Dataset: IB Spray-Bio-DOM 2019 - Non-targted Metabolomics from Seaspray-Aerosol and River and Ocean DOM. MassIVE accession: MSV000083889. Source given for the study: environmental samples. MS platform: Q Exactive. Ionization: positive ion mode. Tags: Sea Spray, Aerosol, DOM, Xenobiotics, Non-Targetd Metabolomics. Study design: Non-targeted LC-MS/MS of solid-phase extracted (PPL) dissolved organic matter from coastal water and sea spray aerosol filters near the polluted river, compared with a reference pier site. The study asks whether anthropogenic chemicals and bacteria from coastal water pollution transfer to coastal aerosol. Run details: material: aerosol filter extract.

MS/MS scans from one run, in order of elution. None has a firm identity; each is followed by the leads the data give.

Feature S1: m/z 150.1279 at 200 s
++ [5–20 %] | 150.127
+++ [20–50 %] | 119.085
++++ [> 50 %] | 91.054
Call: Composition C10H16N+; not identified further. Likely class: Benzene and substituted derivatives. (p = 1.00).
Annotated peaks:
- m/z 91.054 C7H7+ loss of C3H9N
- m/z 119.085 C9H11+ loss of CH5N
- m/z 150.127 C10H16N+ (precursor)

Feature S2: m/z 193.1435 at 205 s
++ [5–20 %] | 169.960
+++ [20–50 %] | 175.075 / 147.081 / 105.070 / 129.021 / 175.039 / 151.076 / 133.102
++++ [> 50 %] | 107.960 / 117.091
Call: Likely formula C9H20O4 ([M+H]+, ion C9H21O4+). Much of the strong signal is not assigned to this ion.

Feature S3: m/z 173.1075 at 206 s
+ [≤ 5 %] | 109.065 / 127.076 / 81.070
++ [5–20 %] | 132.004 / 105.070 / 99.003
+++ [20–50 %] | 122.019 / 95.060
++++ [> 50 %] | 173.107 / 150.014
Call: Best ion formula, uncertain: C11H13N2+. This spectrum alone may not be enough to confirm it.

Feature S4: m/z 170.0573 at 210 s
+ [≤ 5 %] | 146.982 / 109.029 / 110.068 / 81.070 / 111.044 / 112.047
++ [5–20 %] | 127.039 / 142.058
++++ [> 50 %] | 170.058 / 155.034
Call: By mass alone: 155.034 C7H7O4+, 127.039 C6H7O3+.

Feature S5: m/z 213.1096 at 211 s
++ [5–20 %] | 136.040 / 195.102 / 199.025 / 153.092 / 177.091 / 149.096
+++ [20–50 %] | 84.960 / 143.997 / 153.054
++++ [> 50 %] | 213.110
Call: Composition C9H18NaO4+; not identified further. This ion alone may not settle the call.

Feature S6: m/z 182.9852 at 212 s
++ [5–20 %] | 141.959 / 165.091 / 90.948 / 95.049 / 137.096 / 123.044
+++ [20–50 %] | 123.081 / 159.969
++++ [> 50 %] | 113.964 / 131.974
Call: Likely inorganic or metal-containing ion. This scan alone may not settle the call. (p = 0.78)

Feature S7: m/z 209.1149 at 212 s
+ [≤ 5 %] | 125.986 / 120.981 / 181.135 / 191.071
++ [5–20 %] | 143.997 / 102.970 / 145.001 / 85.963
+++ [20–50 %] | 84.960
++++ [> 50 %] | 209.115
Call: Best ion formula, uncertain: C10H18NaO3+.

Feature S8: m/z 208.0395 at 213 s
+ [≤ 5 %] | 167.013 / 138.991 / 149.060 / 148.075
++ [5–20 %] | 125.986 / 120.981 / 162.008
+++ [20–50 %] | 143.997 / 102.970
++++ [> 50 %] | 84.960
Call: Reads as calcium adduct ion (CaC7H10N3O2+). (p = 0.80)

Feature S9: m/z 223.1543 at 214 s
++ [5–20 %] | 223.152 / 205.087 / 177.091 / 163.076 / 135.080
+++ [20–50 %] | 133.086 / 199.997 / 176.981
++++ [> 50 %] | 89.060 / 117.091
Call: Tentatively 3,6,9,12-Tetraoxatetradecan-1-ol, CCOCCOCCOCCOCCO (C10H22O5, [M+H]+). (p = 0.53).
Structure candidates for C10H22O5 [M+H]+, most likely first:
- 3,6,9,12-Tetraoxatetradecan-1-ol, CCOCCOCCOCCOCCO 53%
- none of these 47%
Annotated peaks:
- m/z 89.060 C4H9O2+
- m/z 117.091 C6H13O2+
- m/z 133.086 C6H13O3+ loss of C4H10O2
- m/z 135.080 C9H11O+ loss of CH12O4
- m/z 223.152 C10H23O5+ (precursor)

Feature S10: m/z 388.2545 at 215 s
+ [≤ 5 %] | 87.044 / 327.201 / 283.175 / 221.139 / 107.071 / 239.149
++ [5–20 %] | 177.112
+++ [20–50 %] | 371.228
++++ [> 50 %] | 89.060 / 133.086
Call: Tentatively Octaethylene glycol, OCCOCCOCCOCCOCCOCCOCCOCCO (C16H34O9, [M+NH4]+). Likely class: Organooxygen compounds. (p = 0.60).
Structure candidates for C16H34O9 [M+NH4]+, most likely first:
- Octaethylene glycol, OCCOCCOCCOCCOCCOCCOCCOCCO 60%
- none of these 40%
Annotated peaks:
- m/z 89.060 C4H9O2+
- m/z 133.086 C6H13O3+
- m/z 177.112 C8H17O4+
- m/z 371.228 C16H35O9+ loss of NH3

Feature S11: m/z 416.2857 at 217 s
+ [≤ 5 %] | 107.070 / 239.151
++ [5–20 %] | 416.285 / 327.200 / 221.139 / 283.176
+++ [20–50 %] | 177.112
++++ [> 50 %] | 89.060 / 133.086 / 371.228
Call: Likely formula C18H38O9 ([M+NH4]+, ion C18H42NO9+). Likely class: Organooxygen compounds. (p = 0.84).
Structure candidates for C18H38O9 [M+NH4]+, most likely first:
- 3,6,9,12,15,18,21,24-octaoxahexacosan-1-ol, CCOCCOCCOCCOCCOCCOCCOCCOCCO 41%
- none of these 59%
Annotated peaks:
- m/z 89.060 C4H9O2+
- m/z 133.086 C6H13O3+
- m/z 177.112 C8H17O4+
- m/z 221.139 C10H21O5+
- m/z 283.176 C12H27O7+
- m/z 371.228 C16H35O9+ loss of C2H7N
- m/z 416.285 C18H42NO9+ (precursor)

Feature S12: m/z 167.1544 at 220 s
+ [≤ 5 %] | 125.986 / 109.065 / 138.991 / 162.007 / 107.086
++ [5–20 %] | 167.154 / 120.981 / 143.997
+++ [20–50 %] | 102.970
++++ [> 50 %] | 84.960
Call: Best ion formula, uncertain: C10H19N2+. This ion alone may not settle the call. Much of the strong signal is not assigned to this ion.

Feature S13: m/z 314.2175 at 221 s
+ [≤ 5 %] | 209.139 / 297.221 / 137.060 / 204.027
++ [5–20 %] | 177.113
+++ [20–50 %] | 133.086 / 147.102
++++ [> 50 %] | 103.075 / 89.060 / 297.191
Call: [M+NH4]+ of C13H28O7, probably hexaethylene glycol monomethyl ether, COCCOCCOCCOCCOCCOCCO. Likely class: Organooxygen compounds. (p = 0.80).
Structure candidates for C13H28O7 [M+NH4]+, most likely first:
- hexaethylene glycol monomethyl ether, COCCOCCOCCOCCOCCOCCO 80%
- none of these 20%
Annotated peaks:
- m/z 89.060 C4H9O2+
- m/z 103.075 C5H11O2+ from *CCOCCOC
- m/z 133.086 C6H13O3+
- m/z 147.102 C7H15O3+ from *CCOCCOCCOC
- m/z 297.191 C13H29O7+ loss of NH3

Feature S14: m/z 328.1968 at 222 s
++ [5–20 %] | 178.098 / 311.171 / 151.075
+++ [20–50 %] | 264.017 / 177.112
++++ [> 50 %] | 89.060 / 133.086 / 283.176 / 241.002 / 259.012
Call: Tentatively O=COCCOCCOCCOCCOCCOCCO (C13H26O8, [M+NH4]+). (p = 0.63).
Structure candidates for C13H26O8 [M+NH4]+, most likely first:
- O=COCCOCCOCCOCCOCCOCCO 63%
- none of these 37%
Annotated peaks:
- m/z 89.060 C4H9O2+
- m/z 133.086 C6H13O3+
- m/z 151.075 C9H11O2+
- m/z 177.112 C8H17O4+
- m/z 283.176 C12H27O7+ loss of CH3NO
- m/z 311.171 C13H27O8+ loss of NH3

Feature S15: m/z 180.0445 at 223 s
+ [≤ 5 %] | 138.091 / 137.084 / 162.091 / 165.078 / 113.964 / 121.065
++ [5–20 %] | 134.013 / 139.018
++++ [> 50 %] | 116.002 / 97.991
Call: Reads as calcium adduct ion (CaC6H10N3O+). (p = 0.79)
